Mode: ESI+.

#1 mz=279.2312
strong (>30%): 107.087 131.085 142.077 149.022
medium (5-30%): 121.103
Ion formula probably C18H31O2+. Retention 1001 s.

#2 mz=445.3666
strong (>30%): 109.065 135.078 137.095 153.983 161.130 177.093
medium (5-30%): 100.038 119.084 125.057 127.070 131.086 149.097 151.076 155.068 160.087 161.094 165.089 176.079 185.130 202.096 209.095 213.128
Ion formula probably C29H49O3+. Much of the strong signal is not assigned to this ion. Retention 1004 s.

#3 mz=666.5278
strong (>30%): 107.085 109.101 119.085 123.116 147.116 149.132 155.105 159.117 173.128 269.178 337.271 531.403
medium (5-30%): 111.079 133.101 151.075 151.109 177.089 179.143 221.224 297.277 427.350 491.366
Ion formula probably C39H72NO7+. Retention 1006 s.
Possible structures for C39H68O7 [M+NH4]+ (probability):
  Uvaricin, CCCCCCCCCCC(OC(C)=O)C1CCC(C2CCC(C(O)CCCCCCCCCCCCC3=CC(C)OC3=O)O2)O1 (0.23)
  none of these (0.77)
Fragment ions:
  107.085 C8H11+
  109.101 C8H13+
  111.079 C7H11O+
  119.085 C9H11+
  123.116 C9H15+
  147.116 C11H15+
  149.132 C11H17+
  151.075 C9H11O2+
  155.105 C9H15O2+
  159.117 C12H15+
  179.143 C12H19O+
  297.277 C19H37O2+
  337.271 C21H37O3+

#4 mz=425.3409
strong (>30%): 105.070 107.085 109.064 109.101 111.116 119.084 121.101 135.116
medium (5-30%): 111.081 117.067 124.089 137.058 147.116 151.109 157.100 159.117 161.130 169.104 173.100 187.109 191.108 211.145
Ion formula probably C29H45O2+. Retention 1007 s.
Fragment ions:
  105.070 C8H9+
  107.085 C8H11+
  109.064 C7H9O+
  109.101 C8H13+
  111.116 C8H15+
  119.084 C9H11+
  135.116 C10H15+
  137.058 C8H9O2+
  147.116 C11H15+
  157.100 C12H13+

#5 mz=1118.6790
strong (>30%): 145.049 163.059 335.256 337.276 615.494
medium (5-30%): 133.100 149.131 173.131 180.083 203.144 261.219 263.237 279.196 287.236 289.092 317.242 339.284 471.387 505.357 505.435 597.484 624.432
By mass alone: 149.131 C11H17+, 145.049 C6H9O4+. No formula scored well. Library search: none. Retention 1009 s.

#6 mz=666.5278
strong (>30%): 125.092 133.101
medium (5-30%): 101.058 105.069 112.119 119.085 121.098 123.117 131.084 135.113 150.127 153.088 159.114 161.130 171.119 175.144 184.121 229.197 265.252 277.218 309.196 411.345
Likely formula C39H68O7 ([M+NH4]+, ion C39H72NO7+). Much of the strong signal is not assigned to this ion. Retention 1021 s.

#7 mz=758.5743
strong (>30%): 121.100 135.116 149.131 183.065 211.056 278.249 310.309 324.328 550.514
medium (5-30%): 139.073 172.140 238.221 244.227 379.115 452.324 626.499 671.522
By mass alone: 149.131 C11H17+, 135.116 C10H15+. No formula scored well. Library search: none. Retention 1032 s.

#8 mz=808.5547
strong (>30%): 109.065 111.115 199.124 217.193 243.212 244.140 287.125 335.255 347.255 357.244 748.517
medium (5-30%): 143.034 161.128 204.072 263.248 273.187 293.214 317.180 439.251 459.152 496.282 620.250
Ion formula probably C45H78NO11+. Retention 1033 s.

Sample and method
Organism: Oldenlandia diffusa
MS platform: 6545 Q-TOF LC/MS
Study design: Herbal medicine extract of Oldenlandia diffusa (BHSSC) was prepared with 50% ethanol and profiled by LC-Q-TOF in positive ion mode. Five replicate data-dependent acquisition runs are provided with no comparison groups.
Preparation in this study: 50% ethanol extract; LC-Q-TOF (Agilent 6545), positive ion mode, data-dependent acquisition.
Sample metadata: extract: 50% ethanol; material: herbal medicine (traditional Chinese medicine) extract
Data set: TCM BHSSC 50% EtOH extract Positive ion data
